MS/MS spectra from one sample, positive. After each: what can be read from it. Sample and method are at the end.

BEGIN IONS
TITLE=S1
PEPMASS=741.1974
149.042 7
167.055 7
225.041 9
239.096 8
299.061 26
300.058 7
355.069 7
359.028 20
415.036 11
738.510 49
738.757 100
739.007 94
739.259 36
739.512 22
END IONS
Likely siloxane background ion. A better scan would help confirm this. (p = 0.93). Elutes at 10.5 min.

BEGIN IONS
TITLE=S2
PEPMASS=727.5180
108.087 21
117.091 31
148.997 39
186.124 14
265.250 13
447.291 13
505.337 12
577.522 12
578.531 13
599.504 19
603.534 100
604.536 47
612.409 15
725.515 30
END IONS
No confident formula. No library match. Elutes at 10.5 min.

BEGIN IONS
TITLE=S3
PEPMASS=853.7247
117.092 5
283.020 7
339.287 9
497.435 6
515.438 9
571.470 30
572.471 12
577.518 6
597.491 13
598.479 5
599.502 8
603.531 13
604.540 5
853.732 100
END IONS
Ion formula C55H97O6+; adduct and structure open. A better scan would help confirm this. Elutes at 10.6 min.

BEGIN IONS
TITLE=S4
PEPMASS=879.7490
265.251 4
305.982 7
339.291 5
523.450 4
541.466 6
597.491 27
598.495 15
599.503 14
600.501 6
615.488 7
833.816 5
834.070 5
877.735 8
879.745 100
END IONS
C57H99O6+; most likely C57H98O6 as [M+H]+. No structure assigned. Class: Glycerolipids. A better scan would help confirm this. (p = 0.93). Elutes at 10.7 min.
Fragment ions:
  339.291 C21H39O3+
  523.450 C36H59O2+
  597.491 C39H65O4+
  598.495 C39H66O4+•
  599.503 C39H67O4+
  879.745 precursor

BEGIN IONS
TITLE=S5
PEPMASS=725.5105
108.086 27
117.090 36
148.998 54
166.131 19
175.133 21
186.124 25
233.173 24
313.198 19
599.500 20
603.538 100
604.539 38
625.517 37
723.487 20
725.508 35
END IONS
Ion formula C41H74O8P+; adduct and structure open. A better scan would help confirm this. Elutes at 10.7 min.

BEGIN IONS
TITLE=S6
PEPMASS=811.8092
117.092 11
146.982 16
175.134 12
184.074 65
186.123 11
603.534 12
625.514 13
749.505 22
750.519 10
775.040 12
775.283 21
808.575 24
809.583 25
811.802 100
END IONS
Low-mass fragments fit 117.092 C6H13O2+. No confident formula. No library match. Elutes at 11.1 min.

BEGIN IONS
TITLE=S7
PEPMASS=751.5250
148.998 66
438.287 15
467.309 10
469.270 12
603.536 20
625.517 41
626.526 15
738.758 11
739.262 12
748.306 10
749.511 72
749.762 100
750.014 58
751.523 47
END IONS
Ion formula probably C41H77NaO8P+. Elutes at 11.2 min.

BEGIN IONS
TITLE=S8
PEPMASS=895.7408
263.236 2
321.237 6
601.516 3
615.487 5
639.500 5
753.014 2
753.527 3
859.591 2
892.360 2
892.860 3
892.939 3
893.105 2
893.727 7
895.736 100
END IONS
Ion formula probably C57H99O7+. This ion alone may not settle the call. Elutes at 12.9 min.

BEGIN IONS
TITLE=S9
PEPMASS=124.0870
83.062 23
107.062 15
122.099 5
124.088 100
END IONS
Ion formula C6H10N3+; adduct and structure open. Elutes at 13.2 min.

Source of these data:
Mass spectrometer: maXis
Study design: Grain, plant, animal-feed and complex food samples from the Global FoodOmics project were profiled by untargeted LC-MS/MS. The design is a survey of many different foods with no intervention.
This injection: method: C18 RP-UHPLC, positive mode LC-MS/MS, Bruker maXis Impact; run type: blank
Study: GFOP - Food - Plate22 grain complex
